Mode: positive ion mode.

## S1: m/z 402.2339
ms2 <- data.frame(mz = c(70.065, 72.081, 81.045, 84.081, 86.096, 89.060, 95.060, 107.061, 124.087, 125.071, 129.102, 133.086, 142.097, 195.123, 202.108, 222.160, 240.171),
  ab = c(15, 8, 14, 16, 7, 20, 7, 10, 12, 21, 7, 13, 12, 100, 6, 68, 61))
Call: Ion C17H32N5O6+, likely [M+H]+ of C17H31N5O6; structure open. This scan alone may not settle the call. RT = 445 s.
Peak formulas, by exact mass: 240.171 C12H22N3O2+ (C5H10N2O4 lost) | 222.160 C12H20N3O+ (C5H12N2O5 lost) | 195.123 C8H19O5+ | 142.097 C6H12N3O+ | 133.086 C6H13O3+ | 129.102 C6H13N2O+ | 125.071 C6H9N2O+ | 124.087 C6H10N3+ | 107.061 C6H7N2+ | 95.060 C5H7N2+ | 89.060 C4H9O2+ | 86.096 C5H12N+ | 84.081 C5H10N+ | 81.045 C4H5N2+ | 72.081 C4H10N+ | 70.065 C4H8N+

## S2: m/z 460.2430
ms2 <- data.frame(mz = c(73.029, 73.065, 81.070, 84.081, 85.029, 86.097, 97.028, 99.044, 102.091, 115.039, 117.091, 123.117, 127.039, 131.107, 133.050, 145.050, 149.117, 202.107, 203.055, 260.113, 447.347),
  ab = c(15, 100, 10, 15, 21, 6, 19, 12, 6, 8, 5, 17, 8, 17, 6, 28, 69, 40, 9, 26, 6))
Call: Fragments with one fitting formula: 149.117 C7H17O3+, 145.050 C6H9O4+, 133.050 C5H9O4+, 131.107 C7H15O2+, 127.039 C6H7O3+, 123.117 C9H15+, 117.091 C6H13O2+, 115.039 C5H7O3+, 102.091 C5H12NO+, 99.044 C5H7O2+, 97.028 C5H5O2+, 86.097 C5H12N+, 85.029 C4H5O2+, 84.081 C5H10N+, 81.070 C6H9+, 73.065 C4H9O+, 73.029 C3H5O2+. Possible markers: 84.081 (lysine or pipecolate immonium). Formula candidates: C24H34N3O6+ (97% of fragment height). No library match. RT = 472 s

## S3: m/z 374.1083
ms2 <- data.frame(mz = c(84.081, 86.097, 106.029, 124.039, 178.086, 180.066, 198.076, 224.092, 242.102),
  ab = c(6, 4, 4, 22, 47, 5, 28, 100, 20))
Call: Ion formula probably C15H20NO10+. Class: Organooxygen compounds. This scan alone may not settle the call. RT = 457 s.
Peak formulas, by exact mass: 242.102 C11H16NO5+ (C4H4O5 lost) | 224.092 C11H14NO4+ (C4H6O6 lost) | 198.076 C9H12NO4+ (C6H8O6 lost) | 180.066 C9H10NO3+ (C6H10O7 lost) | 178.086 C10H12NO2+ (C5H8O8 lost) | 124.039 C6H6NO2+ | 106.029 C6H4NO+ | 86.097 C5H12N+ | 84.081 C5H10N+

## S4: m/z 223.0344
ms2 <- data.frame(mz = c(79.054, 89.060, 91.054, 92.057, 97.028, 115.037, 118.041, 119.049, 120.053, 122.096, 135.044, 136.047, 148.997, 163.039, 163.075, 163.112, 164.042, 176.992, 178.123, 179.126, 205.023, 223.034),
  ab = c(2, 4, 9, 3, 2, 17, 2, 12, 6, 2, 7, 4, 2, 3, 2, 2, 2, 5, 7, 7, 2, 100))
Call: Ion formula probably C5H13NaO6P+. This scan alone may not settle the call. RT = 485 s

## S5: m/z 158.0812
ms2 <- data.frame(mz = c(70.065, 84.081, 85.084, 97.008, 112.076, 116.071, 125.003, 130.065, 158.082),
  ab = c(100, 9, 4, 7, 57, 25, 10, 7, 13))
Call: [M+H]+ of C7H11NO3, probably N-acetylproline, CC(=O)N1CCCC1C(=O)O. Class: Carboxylic acids and derivatives. RT = 455 s.
Chance of each structure for C7H11NO3 [M+H]+: N-acetylproline, CC(=O)N1CCCC1C(=O)O, p=0.77 | 2-acetamidopent-4-enoic acid, C=CCC(NC(C)=O)C(=O)O, p=0.03 | something else, p=0.20
Peak formulas, by exact mass: 158.082 C7H12NO3+ (precursor) | 116.071 C5H10NO2+ (C2H2O lost) | 112.076 C6H10NO+ (CH2O2 lost) | 84.081 C5H10N+ (C2H2O3 lost) | 70.065 C4H8N+ pyrrolinium (proline/pyrrolidine immonium)

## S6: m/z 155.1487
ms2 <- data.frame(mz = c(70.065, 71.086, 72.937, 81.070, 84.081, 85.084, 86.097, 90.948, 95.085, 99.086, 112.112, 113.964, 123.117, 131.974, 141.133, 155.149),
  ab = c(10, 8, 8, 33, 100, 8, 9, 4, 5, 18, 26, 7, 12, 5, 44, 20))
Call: Mass differences fit C4H8 to 99.086. No confident formula. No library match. RT = 461 s

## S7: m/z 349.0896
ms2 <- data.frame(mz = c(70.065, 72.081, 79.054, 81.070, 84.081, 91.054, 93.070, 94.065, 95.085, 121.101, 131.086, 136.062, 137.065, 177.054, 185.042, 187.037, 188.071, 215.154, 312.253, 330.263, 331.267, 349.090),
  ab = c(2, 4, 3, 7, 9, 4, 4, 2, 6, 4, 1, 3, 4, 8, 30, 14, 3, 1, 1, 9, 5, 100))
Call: Mass differences fit C6H10O5 to 187.037. Fragments with one fitting formula: 136.062 C5H6N5+, 121.101 C9H13+, 95.085 C7H11+, 94.065 C6H8N+, 93.070 C7H9+, 91.054 C7H7+, 84.081 C5H10N+, 81.070 C6H9+, 79.054 C6H7+, 72.081 C4H10N+, 70.065 C4H8N+. Possible markers: 84.081 (lysine or pipecolate immonium). No confident formula. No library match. RT = 489 s

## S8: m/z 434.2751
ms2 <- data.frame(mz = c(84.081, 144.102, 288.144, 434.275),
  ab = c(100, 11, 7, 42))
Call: Fragments with one fitting formula: 144.102 C7H14NO2+, 84.081 C5H10N+. Possible markers: 84.081 (lysine or pipecolate immonium). Formula candidates: C21H40NO8+ (100% of fragment height); C22H44NO3S2+ (100% of fragment height). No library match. RT = 483 s

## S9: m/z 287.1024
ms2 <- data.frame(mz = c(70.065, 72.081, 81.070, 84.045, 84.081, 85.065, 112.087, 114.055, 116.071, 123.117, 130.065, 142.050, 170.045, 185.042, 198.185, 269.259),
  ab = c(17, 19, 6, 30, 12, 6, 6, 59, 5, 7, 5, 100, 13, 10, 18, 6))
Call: Ion C15H15N2O4+, likely [M+H]+ of C15H14N2O4; structure open. RT = 480 s.
Peak formulas, by exact mass: 170.045 C7H8NO4+ (C8H7N lost) | 142.050 C6H8NO3+ (C9H7NO lost) | 130.065 C9H8N+ (C6H7NO4 lost) | 116.071 C5H10NO2+ (C10H5NO2 lost) | 114.055 C5H8NO2+ (C10H7NO2 lost) | 85.065 C5H9O+ | 84.081 C5H10N+ | 84.045 C4H6NO+ | 81.070 C6H9+ | 70.065 C4H8N+

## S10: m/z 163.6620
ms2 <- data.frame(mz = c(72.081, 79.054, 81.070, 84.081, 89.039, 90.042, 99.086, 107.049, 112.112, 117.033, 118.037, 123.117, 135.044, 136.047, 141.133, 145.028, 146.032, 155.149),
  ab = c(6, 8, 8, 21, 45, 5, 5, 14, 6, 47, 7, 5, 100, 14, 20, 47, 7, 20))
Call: No confident formula. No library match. RT = 463 s

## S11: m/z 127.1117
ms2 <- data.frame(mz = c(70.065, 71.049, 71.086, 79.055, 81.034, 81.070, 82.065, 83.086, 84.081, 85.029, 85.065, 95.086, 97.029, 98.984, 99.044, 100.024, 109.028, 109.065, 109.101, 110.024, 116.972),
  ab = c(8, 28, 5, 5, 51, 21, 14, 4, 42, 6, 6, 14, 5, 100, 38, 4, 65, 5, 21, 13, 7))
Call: Mass differences fit H2O to 109.101, CH4O to 95.086, C2H6O to 81.070, C4H8 to 71.049. Fragments with one fitting formula: 109.101 C8H13+, 95.086 C7H11+, 85.065 C5H9O+, 84.081 C5H10N+, 82.065 C5H8N+, 81.070 C6H9+, 71.086 C5H11+, 71.049 C4H7O+, 70.065 C4H8N+. Possible markers: 84.081 (lysine or pipecolate immonium). No confident formula. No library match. RT = 448 s

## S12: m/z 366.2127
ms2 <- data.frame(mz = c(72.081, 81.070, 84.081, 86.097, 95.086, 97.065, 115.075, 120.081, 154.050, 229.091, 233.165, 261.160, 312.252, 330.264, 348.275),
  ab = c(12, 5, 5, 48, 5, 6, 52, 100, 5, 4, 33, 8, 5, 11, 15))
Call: Fragments with one fitting formula: 120.081 C8H10N+, 115.075 C6H11O2+, 97.065 C6H9O+, 95.086 C7H11+, 86.097 C5H12N+, 84.081 C5H10N+, 81.070 C6H9+, 72.081 C4H10N+. Possible markers: 120.081 (phenylalanine immonium), 86.097 (leucine or isoleucine immonium). Formula candidates: C16H32NO8+ (74% of fragment height). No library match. RT = 465 s

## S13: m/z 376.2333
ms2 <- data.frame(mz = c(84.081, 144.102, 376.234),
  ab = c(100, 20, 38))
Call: Ion formula probably C18H34NO7+. RT = 475 s.
Peak formulas, by exact mass: 376.234 C18H34NO7+ (precursor) | 144.102 C7H14NO2+ | 84.081 C5H10N+

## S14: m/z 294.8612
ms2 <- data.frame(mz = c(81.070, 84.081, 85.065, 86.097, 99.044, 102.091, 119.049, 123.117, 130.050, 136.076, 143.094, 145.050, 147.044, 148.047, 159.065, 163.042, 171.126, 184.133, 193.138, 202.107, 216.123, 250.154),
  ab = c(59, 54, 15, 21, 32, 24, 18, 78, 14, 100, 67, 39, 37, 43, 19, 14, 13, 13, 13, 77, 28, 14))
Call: Fragments with one fitting formula: 86.097 C5H12N+, 85.065 C5H9O+, 84.081 C5H10N+, 81.070 C6H9+. Possible markers: 86.097 (leucine or isoleucine immonium), 84.081 (lysine or pipecolate immonium). No confident formula. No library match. RT = 466 s

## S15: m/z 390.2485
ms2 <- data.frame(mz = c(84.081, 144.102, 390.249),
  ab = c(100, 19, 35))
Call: Fragments with one fitting formula: 144.102 C7H14NO2+, 84.081 C5H10N+. Possible markers: 84.081 (lysine or pipecolate immonium). Formula candidates: C19H36NO7+ (92% of fragment height). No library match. RT = 495 s

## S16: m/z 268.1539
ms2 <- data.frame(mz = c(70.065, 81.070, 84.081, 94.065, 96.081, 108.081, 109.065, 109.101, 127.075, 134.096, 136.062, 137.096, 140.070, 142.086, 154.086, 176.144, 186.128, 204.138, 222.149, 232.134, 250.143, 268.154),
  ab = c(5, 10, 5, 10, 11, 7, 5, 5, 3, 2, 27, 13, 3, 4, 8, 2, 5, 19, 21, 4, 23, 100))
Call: Ion formula C14H22NO4+; adduct and structure open. RT = 487 s.
Peak formulas, by exact mass: 268.154 C14H22NO4+ (precursor) | 250.143 C14H20NO3+ (H2O lost) | 232.134 C14H18NO2+ (2 H2O lost) | 222.149 C13H20NO2+ (CH2O2 lost) | 204.138 C13H18NO+ (CH2O2 + H2O lost) | 186.128 C13H16N+ (CH6O4 lost) | 176.144 C12H18N+ (C2H4O4 lost) | 154.086 C8H12NO2+ (C6H10O2 lost) | 142.086 C7H12NO2+ (C7H10O2 lost) | 140.070 C7H10NO2+ (C7H12O2 lost) | 137.096 C9H13O+ (C5H9NO3 lost) | 134.096 C9H12N+ (C5H10O4 lost) | 127.075 C7H11O2+ (C7H11NO2 lost) | 109.101 C8H13+ (C6H9NO4 lost) | 109.065 C7H9O+ (C7H13NO3 lost) | 108.081 C7H10N+ (C7H12O4 lost) | 96.081 C6H10N+ (C8H12O4 lost) | 94.065 C6H8N+ (C8H14O4 lost) | 84.081 C5H10N+ (C9H12O4 lost) | 81.070 C6H9+ (C8H13NO4 lost) | 70.065 C4H8N+ (C10H14O4 lost)

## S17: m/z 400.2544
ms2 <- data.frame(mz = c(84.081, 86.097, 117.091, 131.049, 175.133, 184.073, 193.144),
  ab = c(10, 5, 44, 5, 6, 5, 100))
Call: Fragments with one fitting formula: 117.091 C6H13O2+, 86.097 C5H12N+, 84.081 C5H10N+. Formula candidates: C17H38NO9+ (86% of fragment height). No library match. RT = 479 s

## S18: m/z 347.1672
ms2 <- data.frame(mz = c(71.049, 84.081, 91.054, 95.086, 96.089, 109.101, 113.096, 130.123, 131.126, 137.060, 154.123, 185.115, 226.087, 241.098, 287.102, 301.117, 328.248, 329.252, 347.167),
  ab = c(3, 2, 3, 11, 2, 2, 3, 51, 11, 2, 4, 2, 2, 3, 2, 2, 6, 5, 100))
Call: Fragments with one fitting formula: 154.123 C9H16NO+, 130.123 C7H16NO+, 95.086 C7H11+, 91.054 C7H7+, 71.049 C4H7O+. No confident formula. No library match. RT = 511 s

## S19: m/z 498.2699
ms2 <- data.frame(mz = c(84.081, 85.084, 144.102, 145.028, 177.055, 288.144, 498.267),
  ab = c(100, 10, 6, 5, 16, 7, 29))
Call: Formula candidates: C25H40NO9+ (82% of fragment height). Assuming C25H40NO9+: main product ions: 288.144 C13H22NO6+, 177.055 C10H9O3+, 145.028 C9H5O2+. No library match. RT = 471 s

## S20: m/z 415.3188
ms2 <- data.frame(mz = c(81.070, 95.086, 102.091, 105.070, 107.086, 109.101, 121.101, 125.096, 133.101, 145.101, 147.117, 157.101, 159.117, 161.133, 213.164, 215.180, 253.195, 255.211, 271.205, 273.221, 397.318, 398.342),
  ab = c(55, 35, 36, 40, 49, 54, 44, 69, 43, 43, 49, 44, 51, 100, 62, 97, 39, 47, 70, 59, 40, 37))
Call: Fragments with one fitting formula: 161.133 C12H17+, 159.117 C12H15+, 157.101 C12H13+, 147.117 C11H15+, 145.101 C11H13+, 133.101 C10H13+, 125.096 C8H13O+, 121.101 C9H13+, 109.101 C8H13+, 107.086 C8H11+, 105.070 C8H9+, 102.091 C5H12NO+, 95.086 C7H11+, 81.070 C6H9+. No confident formula. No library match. RT = 519 s

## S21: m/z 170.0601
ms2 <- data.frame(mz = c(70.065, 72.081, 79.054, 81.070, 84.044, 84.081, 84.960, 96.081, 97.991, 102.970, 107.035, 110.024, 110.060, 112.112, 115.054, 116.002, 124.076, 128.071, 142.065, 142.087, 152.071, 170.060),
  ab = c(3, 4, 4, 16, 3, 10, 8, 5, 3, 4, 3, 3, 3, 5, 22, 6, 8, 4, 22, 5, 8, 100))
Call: Ion C11H8NO+, likely [M+H]+ of C11H7NO; structure open. RT = 456 s

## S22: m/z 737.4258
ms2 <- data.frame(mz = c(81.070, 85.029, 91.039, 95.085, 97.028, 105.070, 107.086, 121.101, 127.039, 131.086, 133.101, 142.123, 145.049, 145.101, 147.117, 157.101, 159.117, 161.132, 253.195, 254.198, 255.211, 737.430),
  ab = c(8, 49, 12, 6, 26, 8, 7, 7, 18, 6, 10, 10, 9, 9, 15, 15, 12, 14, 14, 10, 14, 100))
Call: Ion formula probably C39H62NO12+. The selected precursor is its M+1 isotope peak. RT = 506 s

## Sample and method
Species: Solanum lycopersicum
Mass spectrometer: Q Exactive
Study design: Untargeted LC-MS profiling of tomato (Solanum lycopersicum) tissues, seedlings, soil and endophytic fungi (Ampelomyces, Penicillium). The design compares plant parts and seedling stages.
Time: 48h
Extract: methanol-water (1:1)
Method: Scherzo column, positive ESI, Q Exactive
Material: Seedling
Study: Tomato Endophyte Positive Mode
